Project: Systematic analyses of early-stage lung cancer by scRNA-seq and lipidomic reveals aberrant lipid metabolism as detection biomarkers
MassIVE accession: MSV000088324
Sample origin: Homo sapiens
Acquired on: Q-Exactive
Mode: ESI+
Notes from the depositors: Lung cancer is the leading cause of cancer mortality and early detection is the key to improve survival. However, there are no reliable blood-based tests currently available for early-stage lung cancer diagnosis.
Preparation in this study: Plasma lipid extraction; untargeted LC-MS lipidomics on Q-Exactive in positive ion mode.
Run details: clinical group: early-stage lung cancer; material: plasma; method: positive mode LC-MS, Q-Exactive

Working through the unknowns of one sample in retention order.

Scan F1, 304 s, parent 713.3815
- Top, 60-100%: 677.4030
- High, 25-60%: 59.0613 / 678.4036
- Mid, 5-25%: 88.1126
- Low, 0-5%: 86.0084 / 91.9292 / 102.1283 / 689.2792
By mass alone: 88.1126 C5H14N+, 59.0613 C2H7N2+. Formula: undetermined. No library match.

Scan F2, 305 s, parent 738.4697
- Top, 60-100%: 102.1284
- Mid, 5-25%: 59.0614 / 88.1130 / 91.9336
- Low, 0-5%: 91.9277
By mass alone: 102.1284 C6H16N+, 88.1130 C5H14N+, 59.0614 C2H7N2+. Formula: undetermined. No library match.

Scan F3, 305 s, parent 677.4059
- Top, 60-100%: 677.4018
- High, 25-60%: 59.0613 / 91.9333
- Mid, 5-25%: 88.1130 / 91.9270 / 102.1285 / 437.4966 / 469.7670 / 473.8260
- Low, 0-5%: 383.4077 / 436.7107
By mass alone: 102.1285 C6H16N+, 88.1130 C5H14N+, 59.0613 C2H7N2+. Formula: undetermined. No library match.

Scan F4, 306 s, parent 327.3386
- Top, 60-100%: 310.3111 [C20H40NO+ loss of NH3]
- Mid, 5-25%: 311.3154 / 327.3374 [C20H43N2O+ (precursor)]
Likely formula C20H42N2O ([M+H]+, ion C20H43N2O+).
Ranked candidates for C20H42N2O [M+H]+: 30% palmitoylputrescine, CCCCCCCCCCCCCCCC(=O)NCCCCN; 4% N-(2-aminoethyl)octadecanamide, CCCCCCCCCCCCCCCCCC(=O)NCCN; 66% none of these

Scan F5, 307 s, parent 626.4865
- Top, 60-100%: 283.2641 [C18H35O2+]
- High, 25-60%: 59.0613 / 89.0604 [C4H9O2+]
- Mid, 5-25%: 71.0862 [C5H11+] / 73.0292 [C3H5O2+] / 88.1125 / 91.9336 / 133.0861 [C6H13O3+] / 284.2674 / 626.4829 [C32H68NO10+ (precursor)]
- Low, 0-5%: 72.9821 / 81.0709 / 91.9286 / 102.1285 / 112.0817 / 190.0876 / 198.2107 / 250.2330
Tentatively CCCCCCCCCCCCCCCC(=O)OCCOCCOCCOCCOCCOCCOCCOCCO or a related isomer (C32H64O10, [M+NH4]+). Likely class: Fatty Acyls.
Ranked candidates for C32H64O10 [M+NH4]+: 62% CCCCCCCCCCCCCCCC(=O)OCCOCCOCCOCCOCCOCCOCCOCCO; 38% none of these

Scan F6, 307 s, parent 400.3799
- Top, 60-100%: 311.2950 [C20H39O2+ loss of C4H11NO]
- High, 25-60%: 400.3813 [C24H50NO3+ (precursor)]
- Mid, 5-25%: 57.0708 [C4H9+] / 59.0612 / 71.0863 [C5H11+] / 73.0291 [C3H5O2+] / 91.9315 / 173.0338 / 312.2993 / 362.3033
- Low, 0-5%: 69.0705 / 95.0865 / 132.0070 / 220.2785
Likely formula C24H50NO3 ([M]+, ion C24H50NO3+). A better scan would help confirm this.
Ranked candidates for C24H50NO3 [M]+: 44% 2-hydroxyethyl-dimethyl-(2-octadecanoyloxyethyl)azanium, CCCCCCCCCCCCCCCCCC(=O)OCC[N+](C)(C)CCO; 56% none of these

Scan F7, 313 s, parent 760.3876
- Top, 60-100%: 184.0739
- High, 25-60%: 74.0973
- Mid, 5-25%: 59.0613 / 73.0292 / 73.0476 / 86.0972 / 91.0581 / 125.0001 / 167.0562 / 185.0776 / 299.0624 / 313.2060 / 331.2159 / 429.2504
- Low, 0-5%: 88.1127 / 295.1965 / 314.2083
By mass alone: 86.0972 C5H12N+, 74.0973 C4H12N+, 73.0292 C3H5O2+, 59.0613 C2H7N2+. Formula: undetermined. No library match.

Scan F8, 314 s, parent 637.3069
- Top, 60-100%: 637.3067 [C33H51O8P2+ (precursor)]
- Mid, 5-25%: 57.0709 [C4H9+] / 83.0500 [C5H7O+] / 147.1173 [C11H15+] / 393.0858 [C15H23O8P2+] / 449.1501 [C19H31O8P2+] / 581.2452 [C29H43O8P2+ loss of C4H8]
- Low, 0-5%: 91.9340 / 151.0158 [C4H8O4P+] / 213.0681 [C10H14O3P+] / 227.0476 [C10H12O4P+] / 239.0475 [C11H12O4P+] / 271.2064 [C19H27O+] / 287.1425 / 337.0236 / 450.1526 / 525.1850 [C25H35O8P2+] / 582.2479
Best ion formula, uncertain: C33H51O8P2+.
